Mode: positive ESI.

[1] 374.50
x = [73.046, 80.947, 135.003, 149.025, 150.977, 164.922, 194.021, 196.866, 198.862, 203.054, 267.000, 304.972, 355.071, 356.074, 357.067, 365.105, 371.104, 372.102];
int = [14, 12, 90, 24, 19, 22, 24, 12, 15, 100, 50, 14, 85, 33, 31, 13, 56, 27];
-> Reads as siloxane background ion. This scan alone may not settle the call. Retention time: 143 s.

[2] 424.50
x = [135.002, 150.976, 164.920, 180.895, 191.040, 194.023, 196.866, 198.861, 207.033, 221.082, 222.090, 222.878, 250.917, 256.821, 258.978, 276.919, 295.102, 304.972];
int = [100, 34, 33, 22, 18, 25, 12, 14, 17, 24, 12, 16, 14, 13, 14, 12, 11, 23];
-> Reads as siloxane background ion. This scan alone may not settle the call. Retention time: 143 s.

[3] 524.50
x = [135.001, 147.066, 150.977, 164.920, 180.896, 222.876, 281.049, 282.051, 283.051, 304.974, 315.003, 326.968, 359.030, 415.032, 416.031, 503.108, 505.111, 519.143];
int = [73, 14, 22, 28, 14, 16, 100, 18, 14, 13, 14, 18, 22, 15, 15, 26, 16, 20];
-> Reads as siloxane background ion. This scan alone may not settle the call. Retention time: 143 s.

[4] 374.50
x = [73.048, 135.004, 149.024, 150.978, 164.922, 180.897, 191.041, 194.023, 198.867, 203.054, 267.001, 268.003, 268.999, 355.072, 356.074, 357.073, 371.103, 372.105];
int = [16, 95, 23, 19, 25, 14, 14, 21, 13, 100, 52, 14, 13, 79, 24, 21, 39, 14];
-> Reads as siloxane background ion. This scan alone may not settle the call. Retention time: 144 s.

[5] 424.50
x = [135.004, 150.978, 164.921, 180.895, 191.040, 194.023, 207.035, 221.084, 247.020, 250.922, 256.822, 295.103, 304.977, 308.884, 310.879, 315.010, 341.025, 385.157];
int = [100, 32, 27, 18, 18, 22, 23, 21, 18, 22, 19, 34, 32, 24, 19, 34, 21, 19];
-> Reads as siloxane background ion. This scan alone may not settle the call. Retention time: 144 s.

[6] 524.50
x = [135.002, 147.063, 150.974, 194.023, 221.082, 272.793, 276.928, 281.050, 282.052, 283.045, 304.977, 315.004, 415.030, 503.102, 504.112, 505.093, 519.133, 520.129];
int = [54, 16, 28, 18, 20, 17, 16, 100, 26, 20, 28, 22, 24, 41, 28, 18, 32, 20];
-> Reads as siloxane background ion. This scan alone may not settle the call. Retention time: 144 s.

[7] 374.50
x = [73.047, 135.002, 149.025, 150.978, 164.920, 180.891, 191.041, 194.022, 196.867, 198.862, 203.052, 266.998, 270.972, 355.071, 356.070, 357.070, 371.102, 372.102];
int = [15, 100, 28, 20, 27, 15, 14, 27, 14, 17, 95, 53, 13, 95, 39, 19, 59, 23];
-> Reads as siloxane background ion. This scan alone may not settle the call. Retention time: 145 s.

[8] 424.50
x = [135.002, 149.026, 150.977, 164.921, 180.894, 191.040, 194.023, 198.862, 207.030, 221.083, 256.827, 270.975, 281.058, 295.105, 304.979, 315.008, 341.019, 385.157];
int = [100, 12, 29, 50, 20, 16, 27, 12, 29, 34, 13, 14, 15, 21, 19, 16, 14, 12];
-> Reads as siloxane background ion. This scan alone may not settle the call. Retention time: 145 s.

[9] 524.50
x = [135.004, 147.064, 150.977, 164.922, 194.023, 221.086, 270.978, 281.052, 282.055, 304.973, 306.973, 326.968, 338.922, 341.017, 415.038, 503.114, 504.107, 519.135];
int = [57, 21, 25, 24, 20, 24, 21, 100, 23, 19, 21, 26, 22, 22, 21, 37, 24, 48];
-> Reads as siloxane background ion. This scan alone may not settle the call. Retention time: 145 s.

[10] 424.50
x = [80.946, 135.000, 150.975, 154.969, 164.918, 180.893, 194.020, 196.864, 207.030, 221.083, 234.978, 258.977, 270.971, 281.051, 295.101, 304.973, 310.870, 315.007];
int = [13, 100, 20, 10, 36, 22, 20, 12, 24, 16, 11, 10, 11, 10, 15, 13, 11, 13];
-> Reads as siloxane background ion. This scan alone may not settle the call. Retention time: 145 s.

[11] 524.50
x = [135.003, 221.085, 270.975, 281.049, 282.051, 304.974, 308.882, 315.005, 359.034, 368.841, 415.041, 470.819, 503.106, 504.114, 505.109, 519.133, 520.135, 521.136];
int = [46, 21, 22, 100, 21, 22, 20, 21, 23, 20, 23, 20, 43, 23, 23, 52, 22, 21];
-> Reads as siloxane background ion. This scan alone may not settle the call. Retention time: 145 s.

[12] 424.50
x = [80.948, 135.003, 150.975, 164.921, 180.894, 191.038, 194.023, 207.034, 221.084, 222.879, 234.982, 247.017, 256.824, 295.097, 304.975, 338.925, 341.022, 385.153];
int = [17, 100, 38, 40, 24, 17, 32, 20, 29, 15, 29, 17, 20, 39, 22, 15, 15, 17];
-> Reads as siloxane background ion. This scan alone may not settle the call. Retention time: 146 s.

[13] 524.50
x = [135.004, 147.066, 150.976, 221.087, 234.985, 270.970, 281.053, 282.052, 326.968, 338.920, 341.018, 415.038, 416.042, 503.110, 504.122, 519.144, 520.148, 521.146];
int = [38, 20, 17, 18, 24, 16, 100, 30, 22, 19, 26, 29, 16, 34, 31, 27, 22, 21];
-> Reads as siloxane background ion. This scan alone may not settle the call. Retention time: 146 s.

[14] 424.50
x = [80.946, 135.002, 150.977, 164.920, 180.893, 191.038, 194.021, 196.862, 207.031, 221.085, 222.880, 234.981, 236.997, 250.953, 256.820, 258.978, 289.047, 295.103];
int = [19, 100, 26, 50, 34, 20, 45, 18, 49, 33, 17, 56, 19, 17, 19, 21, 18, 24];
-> Reads as siloxane background ion. This scan alone may not settle the call. Retention time: 147 s.

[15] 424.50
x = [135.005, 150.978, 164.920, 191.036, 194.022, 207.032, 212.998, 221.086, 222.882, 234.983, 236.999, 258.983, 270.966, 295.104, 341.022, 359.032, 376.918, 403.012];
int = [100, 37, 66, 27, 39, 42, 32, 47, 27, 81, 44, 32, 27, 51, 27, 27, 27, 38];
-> Reads as siloxane background ion. This scan alone may not settle the call. Retention time: 147 s.

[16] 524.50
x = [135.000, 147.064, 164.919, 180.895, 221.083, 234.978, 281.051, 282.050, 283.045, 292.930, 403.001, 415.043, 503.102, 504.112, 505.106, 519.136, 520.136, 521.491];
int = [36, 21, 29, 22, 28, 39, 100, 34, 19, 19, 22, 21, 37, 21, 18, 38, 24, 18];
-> Reads as siloxane background ion. This scan alone may not settle the call. Retention time: 147 s.

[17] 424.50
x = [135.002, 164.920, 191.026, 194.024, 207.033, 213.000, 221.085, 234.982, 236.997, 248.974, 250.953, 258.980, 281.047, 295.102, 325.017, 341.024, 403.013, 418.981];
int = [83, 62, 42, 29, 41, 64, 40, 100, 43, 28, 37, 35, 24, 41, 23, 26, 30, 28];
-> Reads as siloxane background ion. This scan alone may not settle the call. Retention time: 148 s.

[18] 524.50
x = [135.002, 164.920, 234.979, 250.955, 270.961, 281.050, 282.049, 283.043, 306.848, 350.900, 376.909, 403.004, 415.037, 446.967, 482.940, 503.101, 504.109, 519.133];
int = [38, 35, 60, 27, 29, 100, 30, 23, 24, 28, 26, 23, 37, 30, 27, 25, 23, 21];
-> Reads as siloxane background ion. This scan alone may not settle the call. Retention time: 148 s.

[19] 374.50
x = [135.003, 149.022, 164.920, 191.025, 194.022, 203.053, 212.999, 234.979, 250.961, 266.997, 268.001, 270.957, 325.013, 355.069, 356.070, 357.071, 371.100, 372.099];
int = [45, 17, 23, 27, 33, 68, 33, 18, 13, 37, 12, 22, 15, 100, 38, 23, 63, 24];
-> Reads as siloxane background ion. This scan alone may not settle the call. Retention time: 149 s.

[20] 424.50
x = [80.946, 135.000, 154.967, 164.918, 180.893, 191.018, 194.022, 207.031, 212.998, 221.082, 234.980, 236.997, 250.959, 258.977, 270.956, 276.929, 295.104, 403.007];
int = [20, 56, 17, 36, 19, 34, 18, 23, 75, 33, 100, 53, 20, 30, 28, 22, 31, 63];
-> Reads as siloxane background ion. This scan alone may not settle the call. Retention time: 149 s.

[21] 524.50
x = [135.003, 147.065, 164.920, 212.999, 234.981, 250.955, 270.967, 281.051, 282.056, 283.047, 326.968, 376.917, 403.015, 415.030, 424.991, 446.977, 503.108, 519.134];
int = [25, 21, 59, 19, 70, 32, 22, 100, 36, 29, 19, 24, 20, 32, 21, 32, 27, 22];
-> Reads as siloxane background ion. This scan alone may not settle the call. Retention time: 149 s.

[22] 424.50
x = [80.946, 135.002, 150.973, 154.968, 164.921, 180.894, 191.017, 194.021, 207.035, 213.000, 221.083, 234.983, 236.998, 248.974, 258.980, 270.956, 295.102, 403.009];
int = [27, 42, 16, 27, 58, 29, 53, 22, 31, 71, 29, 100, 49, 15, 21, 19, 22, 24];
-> Reads as siloxane background ion. This scan alone may not settle the call. Retention time: 149 s.

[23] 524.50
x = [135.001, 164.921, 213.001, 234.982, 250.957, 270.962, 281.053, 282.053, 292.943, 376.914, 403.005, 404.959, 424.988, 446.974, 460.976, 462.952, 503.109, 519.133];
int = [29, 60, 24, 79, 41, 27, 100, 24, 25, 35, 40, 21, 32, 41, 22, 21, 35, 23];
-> Reads as siloxane background ion. This scan alone may not settle the call. Retention time: 149 s.

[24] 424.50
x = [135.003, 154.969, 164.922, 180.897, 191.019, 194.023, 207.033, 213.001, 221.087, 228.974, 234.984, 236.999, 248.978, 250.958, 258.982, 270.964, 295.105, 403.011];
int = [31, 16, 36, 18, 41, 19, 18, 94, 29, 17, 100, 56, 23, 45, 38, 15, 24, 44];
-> Reads as siloxane background ion. This scan alone may not settle the call. Retention time: 150 s.

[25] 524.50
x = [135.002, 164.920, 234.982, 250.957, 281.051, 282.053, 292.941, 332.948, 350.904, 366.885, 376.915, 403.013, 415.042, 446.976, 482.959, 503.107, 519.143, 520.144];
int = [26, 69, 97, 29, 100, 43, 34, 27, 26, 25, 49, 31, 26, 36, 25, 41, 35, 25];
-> Reads as siloxane background ion. This scan alone may not settle the call. Retention time: 150 s.

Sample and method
Sample origin: Homo sapiens
Mass spectrometer: TripleTOF 5600+
Clinical group: NASH with hepatocellular carcinoma
Method: SWATH positive mode
Material: serum
Dataset: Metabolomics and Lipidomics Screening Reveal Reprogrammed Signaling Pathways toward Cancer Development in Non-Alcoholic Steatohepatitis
Keywords: NASH, HCC, Cancer, Metabolomics
Repository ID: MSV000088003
